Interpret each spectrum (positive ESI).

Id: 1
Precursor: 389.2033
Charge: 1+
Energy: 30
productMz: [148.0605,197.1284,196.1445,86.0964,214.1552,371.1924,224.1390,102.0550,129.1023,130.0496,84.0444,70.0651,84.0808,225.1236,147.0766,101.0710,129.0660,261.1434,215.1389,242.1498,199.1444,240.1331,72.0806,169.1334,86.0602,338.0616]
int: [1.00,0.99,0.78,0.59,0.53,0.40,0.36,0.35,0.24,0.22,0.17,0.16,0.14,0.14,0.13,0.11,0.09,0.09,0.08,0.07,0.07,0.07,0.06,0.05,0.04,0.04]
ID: [M+H]+ of C16H28N4O7; a weak lead is Gln-Leu-Glu, CC(C)CC(NC(=O)C(N)CCC(N)=O)C(=O)NC(CCC(=O)O)C(=O)O or something close to it. RT = 2.2 min.
Peaks: m/z 371.1924 C16H27N4O6+ (H2O lost); m/z 242.1498 C11H20N3O3+; m/z 225.1236 C11H17N2O3+; m/z 224.1390 C11H18N3O2+; m/z 215.1389 C10H19N2O3+; m/z 214.1552 C10H20N3O2+; m/z 199.1444 C10H19N2O2+; m/z 197.1284 C10H17N2O2+; m/z 196.1445 C10H18N3O+; m/z 169.1334 C9H17N2O+; m/z 148.0605 C5H10NO4+; m/z 147.0766 C5H11N2O3+; m/z 130.0496 C5H8NO3+; m/z 129.1023 C6H13N2O+; m/z 129.0660 C5H9N2O2+; m/z 102.0550 C4H8NO2+; m/z 101.0710 C4H9N2O+; m/z 86.0964 C5H12N+; m/z 84.0808 C5H10N+; m/z 84.0444 C4H6NO+; m/z 72.0806 C4H10N+; m/z 70.0651 C4H8N+
Candidates for C16H28N4O7 [M+H]+, with the chance of each: Gln-Leu-Glu, CC(C)CC(NC(=O)C(N)CCC(N)=O)C(=O)NC(CCC(=O)O)C(=O)O: 0.41; Gln-Ile-Glu, CCC(C)C(NC(=O)C(N)CCC(N)=O)C(=O)NC(CCC(=O)O)C(=O)O: 0.04; something else: 0.55

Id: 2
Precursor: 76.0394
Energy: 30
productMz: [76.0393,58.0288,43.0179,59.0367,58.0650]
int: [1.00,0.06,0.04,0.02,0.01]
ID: [M+H]+ of C2H5NO2; best candidate, uncertain: Acetohydroxamic acid, CC(=O)NO. Likely class: Carboxylic acids and derivatives. RT = 2.3 min.
Peaks: m/z 76.0393 C2H6NO2+ (precursor); m/z 58.0288 C2H4NO+ (H2O lost)
Candidates for C2H5NO2 [M+H]+, with the chance of each: Acetohydroxamic acid, CC(=O)NO: 0.54; Glycine, NCC(=O)O: 0.06; something else: 0.40

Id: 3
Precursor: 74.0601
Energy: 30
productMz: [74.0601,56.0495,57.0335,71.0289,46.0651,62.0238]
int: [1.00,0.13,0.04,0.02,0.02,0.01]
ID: Likely formula C3H7NO ([M+H]+, ion C3H8NO+). RT = 2.3 min.
Peaks: m/z 74.0601 C3H8NO+ (precursor); m/z 57.0335 C3H5O+ (NH3 lost); m/z 56.0495 C3H6N+ (H2O lost); m/z 46.0651 C2H8N+ (CO lost)
Candidates for C3H7NO [M+H]+, with the chance of each: Aminoacetone, CC(=O)CN: 0.35; Propanamide, CCC(N)=O: 0.04; 3-Aminopropanal, NCCC=O: 0.03; something else: 0.58

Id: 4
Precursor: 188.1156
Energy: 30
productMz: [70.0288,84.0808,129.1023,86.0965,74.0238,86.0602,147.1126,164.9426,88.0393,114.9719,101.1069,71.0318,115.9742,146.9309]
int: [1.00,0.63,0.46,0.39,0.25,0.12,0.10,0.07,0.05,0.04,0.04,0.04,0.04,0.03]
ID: By mass alone: 147.1126 C6H15N2O2+, 129.1023 C6H13N2O+, 86.0965 C5H12N+, 84.0808 C5H10N+. RT = 2.3 min

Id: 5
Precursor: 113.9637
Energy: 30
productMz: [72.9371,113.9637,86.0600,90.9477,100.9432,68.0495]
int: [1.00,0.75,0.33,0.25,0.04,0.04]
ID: Probably not a sample metabolite as such: iron adduct ion, FeC2H4NO+. RT = 2.2 min

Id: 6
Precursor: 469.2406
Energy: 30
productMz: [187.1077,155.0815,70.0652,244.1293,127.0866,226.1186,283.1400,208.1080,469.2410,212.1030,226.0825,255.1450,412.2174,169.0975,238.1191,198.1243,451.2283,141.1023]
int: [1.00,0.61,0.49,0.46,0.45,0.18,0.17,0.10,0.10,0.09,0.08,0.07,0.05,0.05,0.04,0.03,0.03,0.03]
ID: [M+H]+ of C20H32N6O7; a weak lead is CC(NC(=O)C1CCCN1C(=O)CNC(=O)C(C)NC(=O)C1CCCN1C(=O)CN)C(=O)O or something close to it. RT = 2.3 min.
Peaks: m/z 469.2410 C20H33N6O7+ (precursor); m/z 283.1400 C12H19N4O4+; m/z 255.1450 C11H19N4O3+; m/z 244.1293 C10H18N3O4+; m/z 238.1191 C11H16N3O3+; m/z 226.1186 C10H16N3O3+; m/z 226.0825 C9H12N3O4+; m/z 212.1030 C9H14N3O3+; m/z 208.1080 C10H14N3O2+; m/z 187.1077 C8H15N2O3+; m/z 169.0975 C8H13N2O2+; m/z 155.0815 C7H11N2O2+; m/z 127.0866 C6H11N2O+; m/z 70.0652 C4H8N+
Candidates for C20H32N6O7 [M+H]+, with the chance of each: CC(NC(=O)C1CCCN1C(=O)CNC(=O)C(C)NC(=O)C1CCCN1C(=O)CN)C(=O)O: 0.67; something else: 0.33

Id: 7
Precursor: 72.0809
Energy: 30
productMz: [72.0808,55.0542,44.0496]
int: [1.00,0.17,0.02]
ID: Ion formula C4H10N+; adduct and structure open. Possibly formed in the source. RT = 2.4 min.
Peaks: m/z 72.0808 C4H10N+ (precursor); m/z 55.0542 C4H7+ (NH3 lost); m/z 44.0496 C2H6N+ (C2H4 lost)

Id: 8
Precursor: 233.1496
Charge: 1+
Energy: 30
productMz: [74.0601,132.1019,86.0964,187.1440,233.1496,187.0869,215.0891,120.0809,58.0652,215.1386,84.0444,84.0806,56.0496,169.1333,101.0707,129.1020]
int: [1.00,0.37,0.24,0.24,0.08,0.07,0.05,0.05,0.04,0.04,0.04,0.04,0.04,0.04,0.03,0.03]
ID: Likely formula C10H20N2O4 ([M+H]+, ion C10H21N2O4+). Likely class: Carboxylic acids and derivatives. RT = 2.4 min.
Peaks: m/z 233.1496 C10H21N2O4+ (precursor); m/z 215.1386 C10H19N2O3+ (H2O lost); m/z 187.1440 C9H19N2O2+ (CH2O2 lost); m/z 132.1019 C6H14NO2+; m/z 120.0809 C8H10N+; m/z 86.0964 C5H12N+; m/z 84.0444 C4H6NO+; m/z 74.0601 C3H8NO+; m/z 58.0652 C3H8N+
Candidates for C10H20N2O4 [M+H]+, with the chance of each: Threonylleucine, CC(C)CC(NC(=O)C(N)C(C)O)C(=O)O: 0.30; Thr-Ile, CCC(C)C(NC(=O)C(N)C(C)O)C(=O)O: 0.10; something else: 0.60

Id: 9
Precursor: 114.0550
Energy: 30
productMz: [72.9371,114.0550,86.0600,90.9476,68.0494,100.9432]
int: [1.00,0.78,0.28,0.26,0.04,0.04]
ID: Tentative composition C5H8NO2+. Possibly formed in the source. The spectrum may be mixed. RT = 2.2 min

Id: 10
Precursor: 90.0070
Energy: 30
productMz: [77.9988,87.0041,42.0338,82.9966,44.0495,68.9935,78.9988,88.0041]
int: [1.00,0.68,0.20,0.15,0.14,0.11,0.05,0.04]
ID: Unknown. The spectrum may be mixed. RT = 2.2 min

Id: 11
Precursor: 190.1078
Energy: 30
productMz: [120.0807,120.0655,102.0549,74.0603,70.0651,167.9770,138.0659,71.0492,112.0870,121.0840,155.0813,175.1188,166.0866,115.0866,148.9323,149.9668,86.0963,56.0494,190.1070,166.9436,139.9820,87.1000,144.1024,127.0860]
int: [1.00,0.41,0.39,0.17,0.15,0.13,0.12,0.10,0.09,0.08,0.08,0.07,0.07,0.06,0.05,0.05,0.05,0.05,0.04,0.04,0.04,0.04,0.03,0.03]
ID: Tentative composition C8H16NO4+. RT = 2.2 min

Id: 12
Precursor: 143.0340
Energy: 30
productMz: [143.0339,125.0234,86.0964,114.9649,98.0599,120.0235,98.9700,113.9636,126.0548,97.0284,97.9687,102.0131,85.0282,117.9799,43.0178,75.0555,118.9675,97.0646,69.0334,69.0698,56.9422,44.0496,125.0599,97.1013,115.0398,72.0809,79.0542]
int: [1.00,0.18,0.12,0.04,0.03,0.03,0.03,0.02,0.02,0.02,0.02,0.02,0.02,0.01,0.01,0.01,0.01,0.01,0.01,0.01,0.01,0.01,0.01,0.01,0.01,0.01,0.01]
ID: Precursor loses H2O to 125.0234, CH2O2 to 97.0284. By mass alone: 125.0234 C6H5O3+, 97.0284 C5H5O2+, 85.0282 C4H5O2+, 69.0334 C4H5O+, 43.0178 C2H3O+. RT = 2.2 min

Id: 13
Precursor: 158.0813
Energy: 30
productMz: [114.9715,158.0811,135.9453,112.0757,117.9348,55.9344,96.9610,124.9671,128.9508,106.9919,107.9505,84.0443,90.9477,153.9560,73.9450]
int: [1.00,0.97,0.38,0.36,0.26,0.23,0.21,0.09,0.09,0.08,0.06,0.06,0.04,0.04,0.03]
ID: Tentative composition C7H12NO3+. This spectrum alone may not be enough to confirm it. Much of the strong signal is not assigned to this ion. RT = 2.4 min

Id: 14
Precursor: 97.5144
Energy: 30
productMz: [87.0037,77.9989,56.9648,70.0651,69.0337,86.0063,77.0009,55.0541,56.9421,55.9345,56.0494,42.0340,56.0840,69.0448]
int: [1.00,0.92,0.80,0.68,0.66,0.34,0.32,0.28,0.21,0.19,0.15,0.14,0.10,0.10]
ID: Not annotated. The spectrum may be mixed. RT = 2.2 min

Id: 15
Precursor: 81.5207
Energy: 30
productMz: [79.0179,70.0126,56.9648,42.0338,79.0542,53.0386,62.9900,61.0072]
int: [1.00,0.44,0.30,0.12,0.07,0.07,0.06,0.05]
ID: Unassigned. RT = 2.2 min

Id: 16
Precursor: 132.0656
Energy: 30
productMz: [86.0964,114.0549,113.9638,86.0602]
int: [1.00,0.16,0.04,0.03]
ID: Likely formula C5H9NO3 ([M+H]+, ion C5H10NO3+). Much of the strong signal is not assigned to this ion. The spectrum may be mixed. RT = 2.2 min

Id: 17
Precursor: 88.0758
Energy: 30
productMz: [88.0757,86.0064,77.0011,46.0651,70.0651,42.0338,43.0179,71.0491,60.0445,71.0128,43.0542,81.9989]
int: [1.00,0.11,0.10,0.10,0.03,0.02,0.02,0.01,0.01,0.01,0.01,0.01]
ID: Ion formula C4H10NO+; adduct and structure open. Possibly formed in the source. RT = 2.3 min

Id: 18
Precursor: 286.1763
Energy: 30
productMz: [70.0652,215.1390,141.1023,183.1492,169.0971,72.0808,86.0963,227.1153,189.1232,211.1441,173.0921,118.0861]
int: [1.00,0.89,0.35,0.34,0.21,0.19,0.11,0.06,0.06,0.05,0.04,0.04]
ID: [M+H]+ of C13H23N3O4; a weak lead is Ala-Pro-Val, CC(N)C(=O)N1CCCC1C(=O)NC(C(=O)O)C(C)C or something close to it. RT = 2.3 min.
Peaks: m/z 215.1390 C10H19N2O3+ (C3H5NO lost); m/z 211.1441 C11H19N2O2+ (C2H5NO2 lost); m/z 189.1232 C8H17N2O3+ (C5H7NO lost); m/z 183.1492 C10H19N2O+; m/z 169.0971 C8H13N2O2+; m/z 141.1023 C7H13N2O+; m/z 86.0963 C5H12N+; m/z 72.0808 C4H10N+; m/z 70.0652 C4H8N+
Candidates for C13H23N3O4 [M+H]+, with the chance of each: Ala-Pro-Val, CC(N)C(=O)N1CCCC1C(=O)NC(C(=O)O)C(C)C: 0.64; something else: 0.36

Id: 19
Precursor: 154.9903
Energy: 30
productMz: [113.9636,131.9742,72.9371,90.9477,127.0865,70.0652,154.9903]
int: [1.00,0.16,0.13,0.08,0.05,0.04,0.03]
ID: Reads as inorganic or metal-containing ion. The spectrum may be mixed. RT = 2.3 min

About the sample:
Species: Lacticaseibacillus casei
Instrument: Thermo Orbitrap Exploris 120
Run details: material: bacterial cells; dose: 1.5 mM; method: positive ion mode, reversed phase; genotype: evolved strain; treatment: hydrogen peroxide oxidative stress; time: 2 hours; medium: MRS
Data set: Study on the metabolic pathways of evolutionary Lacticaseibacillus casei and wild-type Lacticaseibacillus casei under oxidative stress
